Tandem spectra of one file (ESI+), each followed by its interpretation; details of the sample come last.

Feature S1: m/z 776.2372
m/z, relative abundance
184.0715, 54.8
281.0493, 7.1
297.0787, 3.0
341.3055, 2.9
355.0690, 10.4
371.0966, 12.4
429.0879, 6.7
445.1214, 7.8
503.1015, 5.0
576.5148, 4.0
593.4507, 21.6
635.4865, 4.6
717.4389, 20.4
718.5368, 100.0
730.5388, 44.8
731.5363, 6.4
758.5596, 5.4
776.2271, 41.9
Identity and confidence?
Reads as siloxane background ion. This scan alone may not settle the call. Estimated probability 0.93. RT = 334 s

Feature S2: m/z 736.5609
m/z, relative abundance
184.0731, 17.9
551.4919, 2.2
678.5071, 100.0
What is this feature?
Best ion formula, uncertain: C44H71N7NaO+. This scan alone may not settle the call. Estimated probability 0.79. RT = 314 s

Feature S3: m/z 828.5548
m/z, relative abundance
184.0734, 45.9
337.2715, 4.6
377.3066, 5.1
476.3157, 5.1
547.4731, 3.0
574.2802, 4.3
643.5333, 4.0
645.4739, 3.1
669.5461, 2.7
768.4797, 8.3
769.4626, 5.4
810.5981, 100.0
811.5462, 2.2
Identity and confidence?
Best ion formula, uncertain: C48H79NO8P+. RT = 329 s

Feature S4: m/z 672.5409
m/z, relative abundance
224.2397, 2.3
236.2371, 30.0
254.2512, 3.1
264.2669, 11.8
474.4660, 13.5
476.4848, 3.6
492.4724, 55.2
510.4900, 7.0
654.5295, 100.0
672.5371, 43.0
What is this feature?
Likely the lipid HexCer 32:1;O2 (C38H73NO8, [M+H]+). Estimated probability 0.78. RT = 330 s

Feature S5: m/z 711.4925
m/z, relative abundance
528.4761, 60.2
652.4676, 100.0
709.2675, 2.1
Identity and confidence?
Best ion formula, uncertain: C42H67N2O7+. This ion alone may not settle the call. Estimated probability 0.81. RT = 326 s

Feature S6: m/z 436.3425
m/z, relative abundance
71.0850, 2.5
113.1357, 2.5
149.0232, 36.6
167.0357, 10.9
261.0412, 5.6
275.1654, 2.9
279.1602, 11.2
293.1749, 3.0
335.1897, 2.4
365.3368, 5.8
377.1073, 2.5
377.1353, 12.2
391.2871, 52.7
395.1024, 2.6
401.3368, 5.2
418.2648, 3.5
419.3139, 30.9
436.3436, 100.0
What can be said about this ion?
The ion is C26H46NO4+. This scan alone may not settle the call. RT = 303 s

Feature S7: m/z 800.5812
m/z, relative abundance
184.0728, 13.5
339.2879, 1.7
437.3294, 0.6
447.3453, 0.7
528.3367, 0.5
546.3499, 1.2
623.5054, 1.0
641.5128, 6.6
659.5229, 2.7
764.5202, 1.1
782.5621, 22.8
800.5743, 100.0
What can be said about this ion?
Best ion formula, uncertain: C44H83NO9P+. RT = 307 s

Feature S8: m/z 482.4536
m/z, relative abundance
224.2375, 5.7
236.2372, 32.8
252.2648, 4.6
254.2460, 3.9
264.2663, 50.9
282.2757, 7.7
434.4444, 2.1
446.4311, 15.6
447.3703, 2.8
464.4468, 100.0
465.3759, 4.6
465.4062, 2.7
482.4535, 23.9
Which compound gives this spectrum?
Best ion formula, uncertain: C30H60NO3+. This scan alone may not settle the call. Estimated probability 0.71. RT = 330 s

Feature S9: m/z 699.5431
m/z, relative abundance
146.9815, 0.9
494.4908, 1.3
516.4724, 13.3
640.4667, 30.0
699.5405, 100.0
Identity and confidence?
Likely formula C37H77N2O6P ([M+Na]+, ion C37H77N2NaO6P+). Estimated probability 0.96. RT = 323 s

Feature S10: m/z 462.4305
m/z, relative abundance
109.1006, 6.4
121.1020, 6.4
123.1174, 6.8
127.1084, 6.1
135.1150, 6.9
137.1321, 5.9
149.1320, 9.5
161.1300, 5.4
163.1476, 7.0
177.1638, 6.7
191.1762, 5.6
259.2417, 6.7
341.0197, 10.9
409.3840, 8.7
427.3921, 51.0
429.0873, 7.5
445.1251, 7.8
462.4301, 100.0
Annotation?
Likely formula C30H52O2 ([M+NH4]+, ion C30H56NO2+). Likely class: Prenol lipids. Estimated probability 0.89. RT = 312 s

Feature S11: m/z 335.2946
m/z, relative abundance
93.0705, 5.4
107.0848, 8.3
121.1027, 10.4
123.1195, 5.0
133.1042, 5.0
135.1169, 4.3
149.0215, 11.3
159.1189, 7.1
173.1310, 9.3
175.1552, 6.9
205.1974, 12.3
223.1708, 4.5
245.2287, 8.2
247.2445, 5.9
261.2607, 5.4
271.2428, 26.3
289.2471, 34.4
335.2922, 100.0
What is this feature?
Best ion formula, uncertain: C22H39O2+. This scan alone may not settle the call. RT = 307 s

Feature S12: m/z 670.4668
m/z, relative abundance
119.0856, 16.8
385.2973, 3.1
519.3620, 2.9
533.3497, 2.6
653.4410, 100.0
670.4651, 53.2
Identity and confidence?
Likely formula C40H60O7 ([M+NH4]+, ion C40H64NO7+). Estimated probability 0.79. RT = 326 s.
Candidates for C40H60O7 [M+NH4]+, with the chance of each: CCCCCCCCCCCCCCCCCC(=O)OCC(O)C1OC(c2ccc(C)cc2)OC2COC(c3ccc(C)cc3)OC21: 30%; CCCCCCCCCCCCCCCCCC(=O)OCC(O)C1OC(c2ccc(C)c(C)c2)OC2COC(c3ccccc3)OC21 (in silico): 3%; CCCCCCCCCCCCCCCC(=O)OCC(O)C1OC(c2ccc(CC)cc2)OC2COC(c3ccc(CC)cc3)OC21 (in silico): 3%; not listed: 64%

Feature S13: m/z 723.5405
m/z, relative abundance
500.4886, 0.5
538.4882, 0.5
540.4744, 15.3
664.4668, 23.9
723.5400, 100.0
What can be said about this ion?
Tentatively the lipid SM 34:2;O2 (C39H77N2O6P, [M+Na]+). Estimated probability 0.55. RT = 318 s

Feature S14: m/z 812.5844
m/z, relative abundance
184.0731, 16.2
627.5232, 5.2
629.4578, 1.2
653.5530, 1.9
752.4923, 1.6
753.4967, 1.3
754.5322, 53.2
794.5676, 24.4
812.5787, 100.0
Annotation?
Best ion formula, uncertain: C45H83NO9P+. This scan alone may not settle the call. RT = 319 s

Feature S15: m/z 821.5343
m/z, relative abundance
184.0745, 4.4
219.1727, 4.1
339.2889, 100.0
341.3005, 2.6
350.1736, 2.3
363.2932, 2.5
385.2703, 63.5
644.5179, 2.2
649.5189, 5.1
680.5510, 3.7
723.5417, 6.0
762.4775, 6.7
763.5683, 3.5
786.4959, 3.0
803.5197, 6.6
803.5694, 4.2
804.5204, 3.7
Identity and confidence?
Best ion formula, uncertain: C46H78O10P+. RT = 314 s

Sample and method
Sample origin: Homo sapiens
Study design: Lipidomics of HuH-7_Lok liver cell lines with stable overexpression or shRNA knockdown of NAFLD-associated genes such as PNPLA3, GCKR, PPP1R3B and TM6SF2. All cells were loaded with oleate-BSA before collection. The design compares modified lines with vector or non-targeting controls.
Dose: 200 µM oleate for 24 h
Material: HuH-7_Lok liver cell line cells
Strain: HuH-7_Lok
Genotype: vector control
Medium: delipidated serum DMEM
Treatment: BSA-oleate
Project: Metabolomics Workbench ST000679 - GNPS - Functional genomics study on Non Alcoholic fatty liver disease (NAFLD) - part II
